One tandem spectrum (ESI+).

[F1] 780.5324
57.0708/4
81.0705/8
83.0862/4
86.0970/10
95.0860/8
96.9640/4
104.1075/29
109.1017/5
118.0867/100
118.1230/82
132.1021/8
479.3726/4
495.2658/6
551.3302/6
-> Low-mass fragments fit 118.1230 C6H16NO+, 118.0867 C5H12NO2+, 109.1017 C8H13+, 104.1075 C5H14NO+, 95.0860 C7H11+, 86.0970 C5H12N+, 81.0705 C6H9+. Possible markers: 104.1075 (choline). Formula: undetermined. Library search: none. Observed at 641 s. Energy setting: 27.5.

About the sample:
Species: Homo sapiens
Mass spectrometer: Thermo Q Exactive Orbitrap
Preparation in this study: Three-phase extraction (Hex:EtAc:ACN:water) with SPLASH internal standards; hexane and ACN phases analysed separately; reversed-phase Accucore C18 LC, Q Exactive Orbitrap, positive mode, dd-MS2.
Clinical group: healthy
Extract: hexane phase (neutral lipids)
Material: adipose tissue
This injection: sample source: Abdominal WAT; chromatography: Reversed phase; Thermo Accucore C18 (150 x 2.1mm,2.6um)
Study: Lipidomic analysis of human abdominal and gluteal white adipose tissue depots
